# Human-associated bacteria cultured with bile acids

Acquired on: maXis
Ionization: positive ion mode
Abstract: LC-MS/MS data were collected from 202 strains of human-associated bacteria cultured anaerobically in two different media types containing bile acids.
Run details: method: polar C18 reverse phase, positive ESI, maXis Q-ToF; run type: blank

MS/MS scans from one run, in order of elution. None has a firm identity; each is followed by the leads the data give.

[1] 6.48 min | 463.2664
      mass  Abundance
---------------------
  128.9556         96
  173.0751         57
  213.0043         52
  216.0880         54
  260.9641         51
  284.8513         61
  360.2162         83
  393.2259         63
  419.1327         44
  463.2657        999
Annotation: Ion formula probably C24H40NaO7+. This scan alone may not settle the call.

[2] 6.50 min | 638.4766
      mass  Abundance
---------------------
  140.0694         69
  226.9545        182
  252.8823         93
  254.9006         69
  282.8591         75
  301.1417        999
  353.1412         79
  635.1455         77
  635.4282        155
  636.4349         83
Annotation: Ion formula probably C33H69NO8P+. This scan alone may not settle the call.

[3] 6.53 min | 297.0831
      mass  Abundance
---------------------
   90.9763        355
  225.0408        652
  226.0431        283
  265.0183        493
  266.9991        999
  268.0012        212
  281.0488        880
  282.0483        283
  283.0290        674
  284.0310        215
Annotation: Likely siloxane background ion. This scan alone may not settle the call.

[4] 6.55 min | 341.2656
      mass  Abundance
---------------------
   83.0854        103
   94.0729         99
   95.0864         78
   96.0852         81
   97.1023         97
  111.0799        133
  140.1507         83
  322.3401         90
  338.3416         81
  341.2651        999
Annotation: By mass alone: 95.0864 C7H11+, 83.0854 C6H11+. Formula: undetermined. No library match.

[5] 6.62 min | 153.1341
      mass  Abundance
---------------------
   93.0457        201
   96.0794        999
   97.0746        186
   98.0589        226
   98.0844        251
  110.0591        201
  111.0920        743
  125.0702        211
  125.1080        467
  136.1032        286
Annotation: Formula: undetermined. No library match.

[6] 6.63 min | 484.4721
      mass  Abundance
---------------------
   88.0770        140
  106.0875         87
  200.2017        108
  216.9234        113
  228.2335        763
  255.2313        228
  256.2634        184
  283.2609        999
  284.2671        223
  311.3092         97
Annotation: Ion formula probably C30H62NO3+. This scan alone may not settle the call.

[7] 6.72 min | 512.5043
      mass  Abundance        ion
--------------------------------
   88.0761         70 C4H10NO+
  102.0916         83 C5H12NO+
  256.2644        999 C16H34NO+
  257.2666        190
  258.2701         63
  274.2782         40
  283.2624        791 C18H35O2+
  284.2654        145
  311.2979         47
  512.5045        492 C32H66NO3+ (precursor)
Annotation: The ion is C32H66NO3+. This scan alone may not settle the call.

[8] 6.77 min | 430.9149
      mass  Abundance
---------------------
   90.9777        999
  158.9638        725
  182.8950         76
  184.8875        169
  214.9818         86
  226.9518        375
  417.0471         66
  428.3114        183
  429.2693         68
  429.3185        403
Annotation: Probably not a sample metabolite as such: salt cluster ion, C6H6O12Na7+.
